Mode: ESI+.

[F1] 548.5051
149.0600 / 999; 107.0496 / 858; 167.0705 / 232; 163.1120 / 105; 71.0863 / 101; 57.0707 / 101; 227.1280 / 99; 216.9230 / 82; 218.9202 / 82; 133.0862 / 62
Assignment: [M+NH4]+ of C35H62O3; probably Irganox 1076, CCCCCCCCCCCCCCCCCCOC(=O)CCc1cc(C(C)(C)C)c(O)c(C(C)(C)C)c1 or a near isomer. Class: Fatty Acyls. Confidence 0.82. Observed at 13.8 min. Energy setting: 27.5.
Peak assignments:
167.0705 = C9H11O3+
163.1120 = C11H15O+
149.0600 = C9H9O2+
107.0496 = C7H7O+
71.0863 = C5H11+
57.0707 = C4H9+
Structure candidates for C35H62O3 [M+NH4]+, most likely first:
0.82 Irganox 1076, CCCCCCCCCCCCCCCCCCOC(=O)CCc1cc(C(C)(C)C)c(O)c(C(C)(C)C)c1
0.18 other

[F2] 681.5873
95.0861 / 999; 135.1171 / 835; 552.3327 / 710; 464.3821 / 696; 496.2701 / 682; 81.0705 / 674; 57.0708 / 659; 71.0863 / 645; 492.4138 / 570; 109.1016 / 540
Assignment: Best ion formula, uncertain: C41H78NO6+. Observed at 13.7 min. Energy setting: 27.5.

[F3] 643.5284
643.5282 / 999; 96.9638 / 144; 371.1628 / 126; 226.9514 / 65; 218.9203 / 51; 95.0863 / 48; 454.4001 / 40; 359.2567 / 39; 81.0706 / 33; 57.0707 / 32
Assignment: The ion is C39H72NaO5+. Observed at 13.8 min. Energy setting: 27.5.

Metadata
Source: Homo sapiens
Instrument: Thermo Q Exactive Orbitrap
Clinical group: healthy
Extract: hexane phase (neutral lipids)
Material: adipose tissue
Sample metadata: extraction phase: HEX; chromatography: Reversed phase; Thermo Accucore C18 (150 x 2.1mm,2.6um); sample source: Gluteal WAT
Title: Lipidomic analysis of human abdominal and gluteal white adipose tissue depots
